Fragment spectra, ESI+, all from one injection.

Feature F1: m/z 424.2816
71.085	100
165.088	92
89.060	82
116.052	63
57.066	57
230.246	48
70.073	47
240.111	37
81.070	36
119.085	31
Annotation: Low-mass fragments fit 119.085 C9H11+, 89.060 C4H9O2+, 81.070 C6H9+, 71.085 C5H11+. Commonly read as 89.060 (polyethylene glycol unit), though other structures fit. It comes off at 7.1 min.

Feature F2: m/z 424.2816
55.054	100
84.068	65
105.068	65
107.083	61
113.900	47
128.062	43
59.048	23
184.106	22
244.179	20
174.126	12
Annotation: Low-mass fragments fit 174.126 C12H16N+, 59.048 C3H7O+, 55.054 C4H7+. It comes off at 7.1 min.

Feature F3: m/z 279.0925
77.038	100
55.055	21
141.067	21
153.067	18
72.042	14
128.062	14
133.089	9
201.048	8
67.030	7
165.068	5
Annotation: The ion is C18H16OP+. It comes off at 7.2 min.

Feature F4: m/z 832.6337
89.060	100	C4H9O2+
57.070	91	C4H9+
71.086	43	C5H11+
55.054	28	C4H7+
177.112	14	C8H17O4+
85.101	13	C6H13+
101.060	13	C5H9O2+
527.307	12
90.063	12
332.155	11
Annotation: Tentatively CCCCCCCCCCCCCCCCOCCOCCOCCOCCOCCOCCOCCOCCOCCOCCOCCOCCOCCO or a related isomer (C42H86O14, [M+NH4]+). A better scan would help confirm this. Confidence 0.66. It comes off at 7.2 min.
Ranked candidates for C42H86O14 [M+NH4]+: 66% CCCCCCCCCCCCCCCCOCCOCCOCCOCCOCCOCCOCCOCCOCCOCCOCCOCCOCCO; 34% something else

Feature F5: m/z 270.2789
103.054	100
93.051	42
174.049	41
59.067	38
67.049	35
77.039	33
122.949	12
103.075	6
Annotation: Tentative composition C17H36NO+. Much of the strong signal is not assigned to this ion. It comes off at 7.2 min.

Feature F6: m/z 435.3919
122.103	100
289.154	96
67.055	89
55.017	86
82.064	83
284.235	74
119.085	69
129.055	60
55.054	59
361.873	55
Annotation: Low-mass fragments fit 119.085 C9H11+, 55.054 C4H7+, 55.017 C3H3O+. It comes off at 7.2 min.

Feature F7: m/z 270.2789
270.279	100	C17H36NO+ precursor
57.070	89	C4H9+
71.086	28	C5H11+ loss of C12H25NO
85.100	20
212.242	18
55.054	16	C4H7+
230.140	11
215.081	10
224.910	8
189.111	8
Annotation: The ion is C17H36NO+. A better scan would help confirm this. Confidence 0.97. It comes off at 7.2 min.

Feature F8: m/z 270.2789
57.069	100	C4H9+
58.066	27	C3H8N+
121.066	23
146.070	14
147.065	14
88.076	12	C4H10NO+ loss of C13H26
71.085	10	C5H11+ loss of C12H25NO
132.079	10
197.059	7
101.911	7
Annotation: Ion C17H36NO+, likely [M+H]+ of C17H35NO; structure open. Confidence 0.72. It comes off at 7.2 min.

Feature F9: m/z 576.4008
55.054	100	C4H7+
57.034	75	C3H5O+
81.069	59	C6H9+
69.070	50	C5H9+
86.096	48	C5H12N+
104.106	47	C5H14NO+
103.038	32	C4H7O3+
67.055	30
93.069	28	C7H9+
109.100	24
Annotation: Tentative composition C30H59NO7P+. It comes off at 7.2 min.

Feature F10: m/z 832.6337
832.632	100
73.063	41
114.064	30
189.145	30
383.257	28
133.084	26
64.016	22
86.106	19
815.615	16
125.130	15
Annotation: Tentative composition C42H90NO14+. A better scan would help confirm this. It comes off at 7.2 min.

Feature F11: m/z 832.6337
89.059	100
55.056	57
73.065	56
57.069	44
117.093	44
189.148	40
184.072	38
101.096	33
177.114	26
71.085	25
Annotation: Low-mass fragments fit 101.096 C6H13O+, 89.059 C4H9O2+, 73.065 C4H9O+, 71.085 C5H11+, 57.069 C4H9+. Commonly read as 89.059 (polyethylene glycol unit), though other structures fit. It comes off at 7.2 min.

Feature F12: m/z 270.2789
71.086	100	C5H11+ loss of C12H25NO
270.276	87	C17H36NO+ precursor
57.070	79	C4H9+
58.064	24	C3H8N+
72.089	19
231.251	18
215.162	10
230.251	9
85.101	9	C6H13+ loss of C11H23NO
155.050	8
Annotation: Ion C17H36NO+, likely [M+H]+ of C17H35NO; structure open. A better scan would help confirm this. Confidence 0.81. It comes off at 7.2 min.
Ranked candidates for C17H35NO [M+H]+: 12% Capsi-amide, CC(=O)NCCCCCCCCCCCCC(C)C; 8% N-Methyl hexadecanamide, CCCCCCCCCCCCCCCC(=O)NC; 80% something else

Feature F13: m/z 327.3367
57.070	100	C4H9+
61.039	33
79.053	15	C6H7+
183.074	14
155.083	13
131.084	8
196.073	7
114.905	7
55.019	7
116.063	5
Annotation: Ion C20H43N2O+, likely [M+H]+ of C20H42N2O; structure open. A better scan would help confirm this. Confidence 0.91. It comes off at 7.2 min.
Ranked candidates for C20H42N2O [M+H]+: 45% 1-dodecyl-3-heptylurea, CCCCCCCCCCCCNC(=O)NCCCCCCC; 55% something else

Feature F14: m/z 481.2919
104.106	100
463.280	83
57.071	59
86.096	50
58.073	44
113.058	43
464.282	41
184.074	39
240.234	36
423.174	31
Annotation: Losses from the precursor: H2O to 463.280. Low-mass fragments fit 104.106 C5H14NO+, 86.096 C5H12N+. Commonly read as 104.106 (choline), though other structures fit. It comes off at 7.2 min.

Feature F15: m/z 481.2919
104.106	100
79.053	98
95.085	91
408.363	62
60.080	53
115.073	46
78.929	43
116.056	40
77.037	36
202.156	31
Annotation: Low-mass fragments fit 104.106 C5H14NO+, 95.085 C7H11+, 79.053 C6H7+, 60.080 C3H10N+. Commonly read as 104.106 (choline), though other structures fit. It comes off at 7.2 min.

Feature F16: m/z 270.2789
107.084	100	C8H11+ loss of C9H25NO
270.278	95	C17H36NO+ precursor
111.114	69
71.086	67	C5H11+ loss of C12H25NO
58.065	58	C3H8N+
197.135	57
185.135	35
102.091	33	C5H12NO+ loss of C12H24
141.069	17
240.185	15
Annotation: Tentative composition C17H36NO+. Confidence 0.81. It comes off at 7.2 min.
Ranked candidates for C17H35NO [M+H]+: 35% Capsi-amide, CC(=O)NCCCCCCCCCCCCC(C)C; 7% N-dodecylpentanamide, CCCCCCCCCCCCNC(=O)CCCC; 5% 3-[4-(2-ethyl-3-methylhexyl)piperidin-1-yl]propan-1-ol, CCCC(C)C(CC)CC1CCN(CCCO)CC1; 3% 4-tridecylmorpholine, CCCCCCCCCCCCCN1CCOCC1; 50% something else

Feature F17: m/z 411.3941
57.034	100	C3H5O+
119.085	92	C9H11+
57.070	63	C4H9+
200.201	37
55.054	32	C4H7+
71.084	28	C5H11+
69.069	24	C5H9+
186.221	23	C12H28N+
67.053	18	C5H7+
85.065	16	C5H9O+
Annotation: The ion is C25H51N2O2+. A better scan would help confirm this. Confidence 0.92. It comes off at 7.3 min.

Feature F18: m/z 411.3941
57.034	100	C3H5O+
57.071	58	C4H9+
119.085	37	C9H11+
55.054	35	C4H7+
95.083	20
69.069	19	C5H9+
81.069	17	C6H9+
70.073	11
91.054	10	C7H7+
58.035	10
Annotation: The ion is C25H51N2O2+. A better scan would help confirm this. Confidence 0.92. It comes off at 7.3 min.

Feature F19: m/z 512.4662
512.466	100	C31H62NO4+ precursor
85.029	46	C4H5O2+
453.390	11	C28H53O4+ loss of C3H9N
61.085	10
86.030	10
71.084	10
109.101	9	C8H13+
454.393	9
283.242	9
184.072	8
Annotation: Tentative composition C31H62NO4+. Likely class: Fatty Acyls. Confidence 0.84. It comes off at 7.3 min.

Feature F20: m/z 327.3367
57.070	100	C4H9+
58.073	20
55.055	16
93.069	11	C7H9+
103.052	11
105.070	10	C8H9+
71.085	10	C5H11+
121.074	10
115.052	9
248.102	9
Annotation: Ion C20H43N2O+, likely [M+H]+ of C20H42N2O; structure open. A better scan would help confirm this. Confidence 0.91. It comes off at 7.3 min.
Ranked candidates for C20H42N2O [M+H]+: 45% 1-dodecyl-3-heptylurea, CCCCCCCCCCCCNC(=O)NCCCCCCC; 55% something else

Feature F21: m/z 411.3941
186.221	100	C12H28N+
200.200	99	C12H26NO+
395.399	23
119.085	22	C9H11+
411.392	20	C25H51N2O2+ precursor
184.206	19	C12H26N+
187.224	10
109.102	7
201.204	7
256.263	7	C16H34NO+ loss of C9H17NO
Annotation: Ion C25H51N2O2+, likely [M+H]+ of C25H50N2O2; structure open. Confidence 0.72. It comes off at 7.3 min.

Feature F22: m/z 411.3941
57.070	100	C4H9+
57.033	62	C3H5O+
119.086	54	C9H11+
69.070	35	C5H9+
91.054	21	C7H7+
55.055	20
85.065	19	C5H9O+
109.099	16
71.085	16	C5H11+
69.034	14	C4H5O+
Annotation: Tentative composition C25H51N2O2+. Confidence 0.58. It comes off at 7.3 min.

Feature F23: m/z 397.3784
57.070	100	C4H9+
55.055	33	C4H7+
81.070	26	C6H9+
67.053	13	C5H7+
58.072	12
131.085	11	C10H11+
83.084	10
114.984	9
85.064	9	C5H9O+
95.084	8	C7H11+
Annotation: Ion C24H49N2O2+, likely [M+H]+ of C24H48N2O2; structure open. A better scan would help confirm this. Confidence 0.79. It comes off at 7.3 min.

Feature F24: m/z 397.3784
214.252	100	C14H32N+ loss of C10H17NO2
158.154	69	C9H20NO+
215.255	19
397.381	15	C24H49N2O2+ precursor
71.085	10	C5H11+
57.069	7	C4H9+
85.101	6	C6H13+
159.158	4
216.256	4
115.038	3
Annotation: Ion C24H49N2O2+, likely [M+H]+ of C24H48N2O2; structure open. Confidence 0.85. It comes off at 7.3 min.
Ranked candidates for C24H48N2O2 [M+H]+: 10% CCCCCCCCCCCCCCNC(=O)NCCCCCCCC(C)=O (in silico); 90% something else

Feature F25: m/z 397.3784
57.070	100	C4H9+
81.069	69	C6H9+
71.086	53	C5H11+
158.154	27	C9H20NO+
55.054	19	C4H7+
68.058	16
58.074	15
95.085	15	C7H11+
214.253	14	C14H32N+ loss of C10H17NO2
79.053	10	C6H7+
Annotation: Tentative composition C24H49N2O2+. Confidence 0.51. It comes off at 7.3 min.

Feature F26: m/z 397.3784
55.054	100	C4H7+
57.070	83	C4H9+
81.069	69	C6H9+
67.054	37	C5H7+
79.054	23	C6H7+
71.085	23	C5H11+
91.053	12
69.070	11	C5H9+
77.038	10	C6H5+
58.074	9
Annotation: Tentative composition C24H49N2O2+. Confidence 0.51. It comes off at 7.3 min.

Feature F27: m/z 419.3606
57.070	100	C4H9+
149.024	74
70.064	74	C4H8N+
182.822	60
167.154	51	C10H19N2+
94.063	42	C4H9NNa+
231.972	37
65.039	32	C5H5+
87.043	32	C4H7O2+
82.053	32
Annotation: Ion C24H48N2NaO2+, likely [M+Na]+ of C24H48N2O2; structure open. This ion alone may not settle the call. Confidence 0.79. It comes off at 7.3 min.

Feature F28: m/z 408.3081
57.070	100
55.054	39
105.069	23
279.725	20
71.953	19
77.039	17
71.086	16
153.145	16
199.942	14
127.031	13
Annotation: Low-mass fragments fit 105.069 C8H9+, 77.039 C6H5+, 71.086 C5H11+, 57.070 C4H9+, 55.054 C4H7+. It comes off at 7.3 min.

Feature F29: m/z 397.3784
214.252	100	C14H32N+ loss of C10H17NO2
158.154	69	C9H20NO+
215.257	12
397.379	11	C24H49N2O2+ precursor
81.070	10	C6H9+
57.070	8	C4H9+
71.086	6	C5H11+
296.292	6
109.099	4
85.101	4	C6H13+
Annotation: Ion C24H49N2O2+, likely [M+H]+ of C24H48N2O2; structure open. Confidence 0.84. It comes off at 7.4 min.
Ranked candidates for C24H48N2O2 [M+H]+: 10% CCCCCCCCCCCCCCNC(=O)NCCCCCCCC(C)=O (in silico); 90% something else

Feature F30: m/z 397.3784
57.070	100	C4H9+
55.054	71	C4H7+
81.070	68	C6H9+
67.055	33	C5H7+
79.054	26	C6H7+
167.080	19
150.113	18
105.071	14
95.087	14
196.120	13
Annotation: Tentative composition C24H49N2O2+. Confidence 0.51. It comes off at 7.4 min.

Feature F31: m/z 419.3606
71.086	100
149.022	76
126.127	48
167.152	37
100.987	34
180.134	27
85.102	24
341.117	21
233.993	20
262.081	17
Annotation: The ion is C24H48N2NaO2+. This ion alone may not settle the call. It comes off at 7.4 min.

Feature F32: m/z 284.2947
55.055	100
72.045	66	C3H6NO+
57.070	39	C4H9+
55.018	37	C3H3O+
57.032	33	C3H5O+
60.081	32	C3H10N+
199.121	12
99.904	8
120.954	8
265.099	6
Annotation: The ion is C18H38NO+. Confidence 1.00. It comes off at 7.4 min.

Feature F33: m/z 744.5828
744.583	100	C38H82NO12+ precursor
89.059	19	C4H9O2+
189.149	16
145.121	12	C8H17O2+
71.086	10	C5H11+
257.245	9
117.091	9	C6H13O2+
727.551	8	C38H79O12+ loss of NH3
57.070	8	C4H9+
55.054	6	C4H7+
Annotation: Tentatively CCCCCCCCCCCCCCCCOCCOCCOCCOCCOCCOCCOCCOCCOCCOCCOCCO or a related isomer (C38H78O12, [M+NH4]+). Confidence 0.52. It comes off at 7.4 min.
Ranked candidates for C38H78O12 [M+NH4]+: 38% CCCCCCCCCCCCCCCCOCCOCCOCCOCCOCCOCCOCCOCCOCCOCCOCCO; 17% CCCCCCCCCCCCOCCOCCOCCOCCOCCOCCOCCOCCOCCOCCOCCOCCCC; 45% something else

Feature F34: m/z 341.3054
57.070	100	C4H9+
57.034	65	C3H5O+
55.055	44	C4H7+
67.054	24	C5H7+
69.070	17	C5H9+
93.069	14	C7H9+
58.076	10
56.057	5
55.018	5	C3H3O+
71.083	5
Annotation: Tentatively the lipid MG 18:0 (C21H42O4, [M+H-H2O]+). Confidence 0.56. It comes off at 7.4 min.

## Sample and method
Species: Tunicata
Instrument: 6545 Q-TOF LC/MS
Preparation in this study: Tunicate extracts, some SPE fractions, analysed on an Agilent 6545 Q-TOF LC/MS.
Method: Agilent 6545 Q-TOF LC/MS
Material: tunicate
Data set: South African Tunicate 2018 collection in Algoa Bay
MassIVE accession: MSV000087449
